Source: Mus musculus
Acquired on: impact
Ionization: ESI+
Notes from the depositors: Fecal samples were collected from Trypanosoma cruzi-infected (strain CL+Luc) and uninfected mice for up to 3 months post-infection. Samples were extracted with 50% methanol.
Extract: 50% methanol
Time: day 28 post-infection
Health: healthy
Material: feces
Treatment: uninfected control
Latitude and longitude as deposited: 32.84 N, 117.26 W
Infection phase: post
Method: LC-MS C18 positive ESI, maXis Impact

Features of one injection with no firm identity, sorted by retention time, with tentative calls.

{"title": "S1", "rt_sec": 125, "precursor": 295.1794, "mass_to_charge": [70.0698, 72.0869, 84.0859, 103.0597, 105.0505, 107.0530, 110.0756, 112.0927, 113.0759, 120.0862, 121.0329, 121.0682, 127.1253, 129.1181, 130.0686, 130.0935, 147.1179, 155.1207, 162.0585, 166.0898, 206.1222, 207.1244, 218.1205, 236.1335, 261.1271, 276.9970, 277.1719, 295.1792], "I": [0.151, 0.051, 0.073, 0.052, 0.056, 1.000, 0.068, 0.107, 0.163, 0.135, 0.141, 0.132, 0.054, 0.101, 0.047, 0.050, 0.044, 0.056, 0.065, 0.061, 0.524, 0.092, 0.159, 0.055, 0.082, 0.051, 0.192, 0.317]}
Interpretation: Candidate ion formulas, none certain: C11H27N4O3S+, score 0.19. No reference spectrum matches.

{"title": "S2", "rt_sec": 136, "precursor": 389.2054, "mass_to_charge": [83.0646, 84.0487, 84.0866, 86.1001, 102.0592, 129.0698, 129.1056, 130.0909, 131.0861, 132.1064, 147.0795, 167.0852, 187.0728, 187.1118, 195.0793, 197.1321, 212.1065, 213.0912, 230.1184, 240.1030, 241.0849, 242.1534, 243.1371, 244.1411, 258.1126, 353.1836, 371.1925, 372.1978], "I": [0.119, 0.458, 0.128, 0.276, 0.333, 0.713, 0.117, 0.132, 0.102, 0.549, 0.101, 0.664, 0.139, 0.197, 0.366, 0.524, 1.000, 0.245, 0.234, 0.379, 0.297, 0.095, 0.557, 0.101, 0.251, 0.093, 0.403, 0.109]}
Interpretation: Tentatively Glu-Gln-Leu, CC(C)CC(NC(=O)C(CCC(N)=O)NC(=O)C(N)CCC(=O)O)C(=O)O or a related isomer (C16H28N4O7, [M+H]+). Estimated probability 0.51.
Ranked candidates for C16H28N4O7 [M+H]+: Glu-Gln-Leu, CC(C)CC(NC(=O)C(CCC(N)=O)NC(=O)C(N)CCC(=O)O)C(=O)O, p=0.24; Glu-Gln-Ile, CCC(C)C(NC(=O)C(CCC(N)=O)NC(=O)C(N)CCC(=O)O)C(=O)O, p=0.06; Gln-Glu-Leu, CC(C)CC(NC(=O)C(CCC(=O)O)NC(=O)C(N)CCC(N)=O)C(=O)O, p=0.03; not listed, p=0.67
Peak formulas, by exact mass: 129.0698 C10H9+; 131.0861 C10H11+; 167.0852 C13H11+; 187.0728 C7H11N2O4+; 187.1118 C13H15O+; 195.0793 C9H11N2O3+; 213.0912 C14H13O2+; 230.1184 C14H16NO2+; 240.1030 C15H14NO2+; 241.0849 C10H13N2O5+; 243.1371 C11H19N2O4+; 353.1836 C16H25N4O5+; 371.1925 C16H27N4O6+

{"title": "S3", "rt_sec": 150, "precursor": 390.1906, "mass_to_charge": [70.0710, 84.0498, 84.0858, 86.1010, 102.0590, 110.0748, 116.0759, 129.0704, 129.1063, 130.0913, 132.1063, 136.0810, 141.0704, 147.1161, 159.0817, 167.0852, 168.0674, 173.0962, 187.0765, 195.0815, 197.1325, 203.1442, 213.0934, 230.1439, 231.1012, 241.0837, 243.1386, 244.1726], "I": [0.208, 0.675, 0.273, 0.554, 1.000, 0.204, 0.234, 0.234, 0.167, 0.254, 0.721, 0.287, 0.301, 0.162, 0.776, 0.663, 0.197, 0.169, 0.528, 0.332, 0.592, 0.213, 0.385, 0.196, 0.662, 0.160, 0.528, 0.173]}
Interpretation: The ion is C16H28N3O8+. Estimated probability 1.00.
Peak formulas, by exact mass: 129.0704 C10H9+; 141.0704 C11H9+; 159.0817 C11H11O+; 167.0852 C13H11+; 168.0674 C8H10NO3+; 173.0962 C12H13O+; 187.0765 C12H11O2+; 195.0815 C14H11O+; 197.1325 C15H17+; 203.1442 C14H19O+; 213.0934 C14H13O2+; 231.1012 C14H15O3+; 241.0837 C10H13N2O5+

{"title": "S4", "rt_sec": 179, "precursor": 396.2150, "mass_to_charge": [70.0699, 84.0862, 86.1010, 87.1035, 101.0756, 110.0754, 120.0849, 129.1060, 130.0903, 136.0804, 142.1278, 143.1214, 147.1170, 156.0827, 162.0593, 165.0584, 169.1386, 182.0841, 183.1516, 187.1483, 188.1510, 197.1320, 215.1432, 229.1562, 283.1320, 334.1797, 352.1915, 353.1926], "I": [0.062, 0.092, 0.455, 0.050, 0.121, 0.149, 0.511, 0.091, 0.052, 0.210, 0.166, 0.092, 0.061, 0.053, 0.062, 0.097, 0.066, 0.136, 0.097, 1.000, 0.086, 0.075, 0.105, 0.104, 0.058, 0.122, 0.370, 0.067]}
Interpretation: Tentatively Leu-Thr-Tyr, CC(C)CC(N)C(=O)NC(C(=O)NC(Cc1ccc(O)cc1)C(=O)O)C(C)O or a related isomer (C19H29N3O6, [M+H]+). Estimated probability 0.51.
Ranked candidates for C19H29N3O6 [M+H]+: Thr-Ile-Tyr, CCC(C)C(NC(=O)C(N)C(C)O)C(=O)NC(Cc1ccc(O)cc1)C(=O)O, p=0.07; Leu-Thr-Tyr, CC(C)CC(N)C(=O)NC(C(=O)NC(Cc1ccc(O)cc1)C(=O)O)C(C)O, p=0.03; not listed, p=0.90
Peak formulas, by exact mass: 147.1170 C11H15+; 156.0827 C11H10N+; 183.1516 C10H19N2O+; 187.1483 C14H19+; 197.1320 C15H17+; 215.1432 C15H19O+; 229.1562 C11H21N2O3+; 334.1797 C17H24N3O4+; 352.1915 C17H26N3O5+

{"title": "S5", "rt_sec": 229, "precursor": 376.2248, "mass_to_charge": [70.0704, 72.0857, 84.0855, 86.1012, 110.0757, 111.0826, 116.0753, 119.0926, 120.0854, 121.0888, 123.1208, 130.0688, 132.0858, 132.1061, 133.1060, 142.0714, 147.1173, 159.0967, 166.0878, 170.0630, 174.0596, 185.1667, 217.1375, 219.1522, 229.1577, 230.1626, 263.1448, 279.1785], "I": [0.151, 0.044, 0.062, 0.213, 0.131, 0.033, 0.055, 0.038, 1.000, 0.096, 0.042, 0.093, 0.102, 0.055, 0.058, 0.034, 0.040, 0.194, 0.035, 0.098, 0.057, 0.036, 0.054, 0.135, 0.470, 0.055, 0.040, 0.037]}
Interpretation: Tentative composition C20H30N3O4+. Some main peaks are unassigned, so the spectrum may be mixed.

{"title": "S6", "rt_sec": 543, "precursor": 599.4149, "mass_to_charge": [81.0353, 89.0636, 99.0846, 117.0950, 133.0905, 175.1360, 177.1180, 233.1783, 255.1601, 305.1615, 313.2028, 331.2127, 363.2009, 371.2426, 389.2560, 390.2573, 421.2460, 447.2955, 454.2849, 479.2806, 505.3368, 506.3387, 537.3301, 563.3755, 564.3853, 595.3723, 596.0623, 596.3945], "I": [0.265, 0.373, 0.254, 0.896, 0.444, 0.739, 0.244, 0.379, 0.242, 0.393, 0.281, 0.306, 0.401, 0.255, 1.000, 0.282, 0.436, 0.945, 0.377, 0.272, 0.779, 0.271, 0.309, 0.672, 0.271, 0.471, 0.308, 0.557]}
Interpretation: No confident formula. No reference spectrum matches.
